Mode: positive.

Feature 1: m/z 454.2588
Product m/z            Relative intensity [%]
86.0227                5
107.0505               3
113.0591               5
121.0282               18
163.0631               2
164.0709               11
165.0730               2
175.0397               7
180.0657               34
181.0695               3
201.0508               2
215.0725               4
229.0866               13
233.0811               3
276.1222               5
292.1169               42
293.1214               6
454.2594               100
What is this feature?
Best ion formula, uncertain: C27H36NO5+. Eluted at 444 s.
Annotated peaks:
113.0591 C6H9O2+
121.0282 C7H5O2+
164.0709 C9H10NO2+
175.0397 C10H7O3+
180.0657 C9H10NO3+
229.0866 C14H13O3+
233.0811 C13H13O4+
454.2594 precursor

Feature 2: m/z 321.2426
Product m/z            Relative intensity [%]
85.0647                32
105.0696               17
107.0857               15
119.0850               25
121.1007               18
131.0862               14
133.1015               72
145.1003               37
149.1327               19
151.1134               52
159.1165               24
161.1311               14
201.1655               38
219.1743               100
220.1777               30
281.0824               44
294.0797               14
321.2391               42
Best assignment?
Likely formula C20H32O3 ([M+H]+, ion C20H33O3+). Eluted at 429 s.
Annotated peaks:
85.0647 C5H9O+
105.0696 C8H9+
107.0857 C8H11+
119.0850 C9H11+
121.1007 C9H13+
131.0862 C10H11+
133.1015 C10H13+
145.1003 C11H13+
149.1327 C11H17+
159.1165 C12H15+
219.1743 C15H23O+
321.2391 precursor

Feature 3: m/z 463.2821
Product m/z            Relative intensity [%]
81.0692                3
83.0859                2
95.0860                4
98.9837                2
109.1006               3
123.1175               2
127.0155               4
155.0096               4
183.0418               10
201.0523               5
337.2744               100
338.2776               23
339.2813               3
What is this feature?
Tentatively CCCCCC=CCC=CCCCCCCCC(=O)OCC(O)COP(=O)(O)OCC or a related isomer (C23H43O7P, [M+H]+). Eluted at 489 s.
Chance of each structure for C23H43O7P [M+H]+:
CCCCCC=CCC=CCCCCCCCC(=O)OCC(O)COP(=O)(O)OCC, p=41%
CCCCCC=CCC=CCCCCCCCC(=O)OC(CO)COP(=O)(O)OCC (in silico), p=5%
not listed, p=54%
Annotated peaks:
95.0860 C7H11+
155.0096 C3H8O5P+
183.0418 C5H12O5P+
201.0523 C5H14O6P+
337.2744 C21H37O3+

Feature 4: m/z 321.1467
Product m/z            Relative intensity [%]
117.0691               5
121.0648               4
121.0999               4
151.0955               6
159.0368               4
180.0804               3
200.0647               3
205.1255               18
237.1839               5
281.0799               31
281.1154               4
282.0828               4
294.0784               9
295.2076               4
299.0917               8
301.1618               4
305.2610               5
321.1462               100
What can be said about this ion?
Ion formula C19H22NaO3+; adduct and structure open. This ion alone may not settle the call. Eluted at 434 s.

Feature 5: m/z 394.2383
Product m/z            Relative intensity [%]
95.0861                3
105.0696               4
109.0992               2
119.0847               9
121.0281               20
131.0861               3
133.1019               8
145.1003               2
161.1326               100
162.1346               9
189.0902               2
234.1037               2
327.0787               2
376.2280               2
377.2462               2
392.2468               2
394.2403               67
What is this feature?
Best ion formula, uncertain: C25H32NO3+. Eluted at 438 s.
Annotated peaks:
105.0696 C8H9+
119.0847 C9H11+
121.0281 C7H5O2+
133.1019 C10H13+
161.1326 C12H17+
394.2403 precursor

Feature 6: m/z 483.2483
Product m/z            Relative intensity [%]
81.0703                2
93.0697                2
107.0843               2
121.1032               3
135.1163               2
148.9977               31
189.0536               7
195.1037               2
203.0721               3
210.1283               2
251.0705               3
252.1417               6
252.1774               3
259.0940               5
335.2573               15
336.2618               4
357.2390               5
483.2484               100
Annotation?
Tentatively CCC=CCC=CCC=CCCCCCCCC(=O)OCC(O)COP(=O)(O)OCC or a related isomer (C23H41O7P, [M+Na]+). Eluted at 445 s.
Chance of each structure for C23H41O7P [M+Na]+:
CCC=CCC=CCC=CCCCCCCCC(=O)OCC(O)COP(=O)(O)OCC, p=43%
CCC=CCC=CCC=CCCCCCCCC(=O)OC(CO)COP(=O)(O)OCC (in silico), p=3%
not listed, p=54%
Annotated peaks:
81.0703 C6H9+
93.0697 C7H9+
135.1163 C10H15+
148.9977 C2H7NaO4P+
335.2573 C21H35O3+
483.2484 precursor

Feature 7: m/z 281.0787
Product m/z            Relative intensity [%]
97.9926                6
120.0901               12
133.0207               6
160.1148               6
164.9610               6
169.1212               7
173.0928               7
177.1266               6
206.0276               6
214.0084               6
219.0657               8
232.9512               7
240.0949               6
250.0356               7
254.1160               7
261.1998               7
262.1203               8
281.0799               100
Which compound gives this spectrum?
Best ion formula, uncertain: C15H14NaO4+. A better scan would help confirm this. Eluted at 449 s.

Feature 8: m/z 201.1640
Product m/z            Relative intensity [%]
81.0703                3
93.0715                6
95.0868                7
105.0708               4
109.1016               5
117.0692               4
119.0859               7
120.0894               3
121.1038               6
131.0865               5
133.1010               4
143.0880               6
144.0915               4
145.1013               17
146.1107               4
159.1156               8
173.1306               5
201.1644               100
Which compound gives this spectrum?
Ion formula C15H21+; adduct and structure open. Eluted at 467 s.

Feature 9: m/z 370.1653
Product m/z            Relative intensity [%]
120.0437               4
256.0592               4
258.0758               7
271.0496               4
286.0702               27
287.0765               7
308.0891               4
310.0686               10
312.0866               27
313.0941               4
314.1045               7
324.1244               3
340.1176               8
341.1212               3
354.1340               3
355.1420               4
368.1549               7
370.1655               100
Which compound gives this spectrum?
Likely formula C21H23NO5 ([M+H]+, ion C21H24NO5+). Eluted at 437 s.

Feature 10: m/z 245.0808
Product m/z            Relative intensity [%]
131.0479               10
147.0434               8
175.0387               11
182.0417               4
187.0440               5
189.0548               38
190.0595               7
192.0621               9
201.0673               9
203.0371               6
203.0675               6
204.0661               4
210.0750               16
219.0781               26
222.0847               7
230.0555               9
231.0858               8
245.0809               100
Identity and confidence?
Best ion formula, uncertain: C14H13O4+. Eluted at 477 s.

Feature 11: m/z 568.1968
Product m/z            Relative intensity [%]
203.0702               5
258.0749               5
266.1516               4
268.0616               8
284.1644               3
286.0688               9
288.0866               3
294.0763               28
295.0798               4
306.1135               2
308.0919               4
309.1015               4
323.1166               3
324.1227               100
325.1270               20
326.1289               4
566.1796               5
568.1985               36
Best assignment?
Tentatively Cn1c2c(OC3c4c(ccc5ccc(=O)oc45)OC(C)(C)C3O)cccc2c(=O)c2c(O)cc3c(c21)C=CC(C)(C)O3 (C33H29NO8, [M+H]+). Eluted at 455 s.
Chance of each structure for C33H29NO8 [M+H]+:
Cn1c2c(OC3c4c(ccc5ccc(=O)oc45)OC(C)(C)C3O)cccc2c(=O)c2c(O)cc3c(c21)C=CC(C)(C)O3, p=62%
not listed, p=38%
Annotated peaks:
203.0702 C12H11O3+
268.0616 C15H10NO4+
294.0763 C17H12NO4+
308.0919 C18H14NO4+
324.1227 C19H18NO4+
568.1985 precursor

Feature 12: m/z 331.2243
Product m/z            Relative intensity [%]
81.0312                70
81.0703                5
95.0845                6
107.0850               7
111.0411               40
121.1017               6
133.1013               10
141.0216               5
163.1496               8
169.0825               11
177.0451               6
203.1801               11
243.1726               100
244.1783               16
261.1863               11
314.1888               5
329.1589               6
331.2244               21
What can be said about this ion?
Best ion formula, uncertain: C19H32NaO3+. Eluted at 439 s.
Chance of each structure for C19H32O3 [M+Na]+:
CC1=CC2C(CC1OC(=O)C(C)C)C(C)CCC2C(C)(C)O, p=23%
not listed, p=77%
Annotated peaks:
81.0312 C3H6NaO+
81.0703 C6H9+
107.0850 C8H11+
111.0411 C4H8NaO2+
121.1017 C9H13+
133.1013 C10H13+
203.1801 C15H23+
243.1726 C15H24NaO+
331.2244 precursor

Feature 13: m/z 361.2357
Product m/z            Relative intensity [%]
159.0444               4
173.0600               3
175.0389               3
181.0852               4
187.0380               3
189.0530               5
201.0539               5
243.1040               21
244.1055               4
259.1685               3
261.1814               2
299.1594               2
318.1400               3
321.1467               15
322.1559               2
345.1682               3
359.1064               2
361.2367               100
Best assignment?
Best ion formula, uncertain: C20H34NaO4+. A better scan would help confirm this. Eluted at 430 s.

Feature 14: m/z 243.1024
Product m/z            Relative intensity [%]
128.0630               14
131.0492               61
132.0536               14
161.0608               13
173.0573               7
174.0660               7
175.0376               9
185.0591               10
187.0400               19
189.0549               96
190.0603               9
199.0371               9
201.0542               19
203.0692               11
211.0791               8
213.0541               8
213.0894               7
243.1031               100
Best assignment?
Ion formula C15H15O3+; adduct and structure open. A better scan would help confirm this. Eluted at 430 s.
Chance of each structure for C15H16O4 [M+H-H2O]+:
Auraptenol, C=C(C)C(O)Cc1c(OC)ccc2ccc(=O)oc12, p=28%
Micromarin F, COc1ccc2ccc(=O)oc2c1CC=C(C)CO, p=3%
not listed, p=69%
Annotated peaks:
128.0630 C10H8+•
131.0492 C9H7O+
161.0608 C10H9O2+
185.0591 C12H9O2+
187.0400 C11H7O3+
189.0549 C11H9O3+
201.0542 C12H9O3+
213.0541 C13H9O3+
243.1031 precursor

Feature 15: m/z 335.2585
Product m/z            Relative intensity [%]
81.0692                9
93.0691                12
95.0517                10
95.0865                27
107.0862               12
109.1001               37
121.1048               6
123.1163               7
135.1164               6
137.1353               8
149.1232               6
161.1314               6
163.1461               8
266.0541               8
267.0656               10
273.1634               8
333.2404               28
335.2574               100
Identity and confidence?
Best ion formula, uncertain: C21H35O3+. Eluted at 453 s.

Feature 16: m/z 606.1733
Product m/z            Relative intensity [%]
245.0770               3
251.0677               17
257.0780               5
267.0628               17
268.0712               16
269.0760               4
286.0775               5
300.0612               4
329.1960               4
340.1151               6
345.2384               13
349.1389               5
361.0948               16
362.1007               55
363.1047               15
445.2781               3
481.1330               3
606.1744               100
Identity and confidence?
Tentatively Cn1c2c(OC3c4c(ccc5ccc(=O)oc45)OC(C)(C)C3O)c(O)ccc2c(=O)c2c(O)cc3c(c21)C=CC(C)(C)O3 or a related isomer (C33H29NO9, [M+Na]+). Class: Quinolines and derivatives. Eluted at 459 s.
Chance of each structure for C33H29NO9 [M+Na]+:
Cn1c2c(OC3c4c(ccc5ccc(=O)oc45)OC(C)(C)C3O)c(O)ccc2c(=O)c2c(O)cc3c(c21)C=CC(C)(C)O3, p=18%
not listed, p=82%
Annotated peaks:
251.0677 C14H12NaO3+
257.0780 C13H14NaO4+
267.0628 C14H12NaO4+
268.0712 C14H13NaO4+•
340.1151 C17H19NNaO5+
361.0948 C21H15NO5+•
362.1007 C19H17NNaO5+
606.1744 precursor

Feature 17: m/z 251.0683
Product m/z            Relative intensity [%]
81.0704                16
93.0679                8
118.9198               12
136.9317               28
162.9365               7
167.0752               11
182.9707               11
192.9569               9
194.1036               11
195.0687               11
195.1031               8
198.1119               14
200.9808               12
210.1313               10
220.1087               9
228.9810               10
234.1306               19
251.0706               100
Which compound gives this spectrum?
Small ions: 81.0704 C6H9+. Eluted at 454 s.

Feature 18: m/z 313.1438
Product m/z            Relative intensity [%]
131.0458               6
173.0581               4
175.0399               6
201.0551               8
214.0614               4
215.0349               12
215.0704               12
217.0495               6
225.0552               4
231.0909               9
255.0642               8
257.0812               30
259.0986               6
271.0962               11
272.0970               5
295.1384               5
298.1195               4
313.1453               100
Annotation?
Likely formula C19H20O4 ([M+H]+, ion C19H21O4+). Eluted at 486 s.

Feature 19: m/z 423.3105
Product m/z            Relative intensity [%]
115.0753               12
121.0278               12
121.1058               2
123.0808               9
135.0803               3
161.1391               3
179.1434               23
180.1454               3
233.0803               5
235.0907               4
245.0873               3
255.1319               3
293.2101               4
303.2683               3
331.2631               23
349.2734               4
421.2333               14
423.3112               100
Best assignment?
Likely formula C25H42O5 ([M+H]+, ion C25H43O5+). Eluted at 450 s.
Annotated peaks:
115.0753 C6H11O2+
121.0278 C7H5O2+
123.0808 C8H11O+
135.0803 C9H11O+
179.1434 C12H19O+
303.2683 C21H35O+
331.2631 C22H35O2+
349.2734 C22H37O3+
423.3112 precursor

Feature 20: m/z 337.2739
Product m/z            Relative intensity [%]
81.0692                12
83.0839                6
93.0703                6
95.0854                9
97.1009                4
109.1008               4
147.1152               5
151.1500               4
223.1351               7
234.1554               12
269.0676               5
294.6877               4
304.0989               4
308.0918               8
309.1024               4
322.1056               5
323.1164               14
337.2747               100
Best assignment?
Best ion formula, uncertain: C21H37O3+. Eluted at 489 s.

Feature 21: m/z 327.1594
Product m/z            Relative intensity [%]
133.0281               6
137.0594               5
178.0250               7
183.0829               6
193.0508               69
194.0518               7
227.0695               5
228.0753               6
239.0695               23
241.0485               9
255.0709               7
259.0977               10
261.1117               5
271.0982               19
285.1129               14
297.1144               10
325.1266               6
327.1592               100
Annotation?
Ion formula C20H23O4+; adduct and structure open. A better scan would help confirm this. Eluted at 457 s.

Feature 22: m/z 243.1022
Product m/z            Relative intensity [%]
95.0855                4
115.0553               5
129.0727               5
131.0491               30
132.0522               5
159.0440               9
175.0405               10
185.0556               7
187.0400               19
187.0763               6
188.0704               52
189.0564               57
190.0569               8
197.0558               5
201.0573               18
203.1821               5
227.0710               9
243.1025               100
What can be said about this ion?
Ion formula C15H15O3+; adduct and structure open. A better scan would help confirm this. Eluted at 457 s.

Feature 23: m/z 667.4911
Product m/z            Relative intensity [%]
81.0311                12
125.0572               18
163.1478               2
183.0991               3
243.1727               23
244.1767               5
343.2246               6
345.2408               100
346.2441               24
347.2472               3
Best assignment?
Best ion formula, uncertain: C40H68NaO6+. Eluted at 469 s.
Annotated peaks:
81.0311 C3H6NaO+
125.0572 C5H10NaO2+
243.1727 C15H24NaO+
343.2246 C20H32NaO3+
345.2408 C20H34NaO3+

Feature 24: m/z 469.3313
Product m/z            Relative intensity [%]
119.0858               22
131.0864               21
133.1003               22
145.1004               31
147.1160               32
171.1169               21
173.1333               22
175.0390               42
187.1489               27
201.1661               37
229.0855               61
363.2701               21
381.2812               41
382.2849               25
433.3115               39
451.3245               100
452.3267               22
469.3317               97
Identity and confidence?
Ion formula C30H45O4+; adduct and structure open. Class: Prenol lipids. Eluted at 436 s.
Annotated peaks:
119.0858 C9H11+
131.0864 C10H11+
133.1003 C10H13+
145.1004 C11H13+
147.1160 C11H15+
171.1169 C13H15+
173.1333 C13H17+
175.0390 C10H7O3+
187.1489 C14H19+
229.0855 C14H13O3+
433.3115 C30H41O2+
469.3317 precursor

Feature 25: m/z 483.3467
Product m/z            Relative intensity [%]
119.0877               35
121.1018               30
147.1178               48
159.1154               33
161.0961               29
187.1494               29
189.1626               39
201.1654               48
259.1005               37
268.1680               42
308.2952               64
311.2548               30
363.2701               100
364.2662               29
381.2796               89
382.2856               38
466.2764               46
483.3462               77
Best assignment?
Ion formula C31H47O4+; adduct and structure open. A better scan would help confirm this. Eluted at 440 s.

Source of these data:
Source: Citrus sinensis
MS platform: maXis 4G
Preparation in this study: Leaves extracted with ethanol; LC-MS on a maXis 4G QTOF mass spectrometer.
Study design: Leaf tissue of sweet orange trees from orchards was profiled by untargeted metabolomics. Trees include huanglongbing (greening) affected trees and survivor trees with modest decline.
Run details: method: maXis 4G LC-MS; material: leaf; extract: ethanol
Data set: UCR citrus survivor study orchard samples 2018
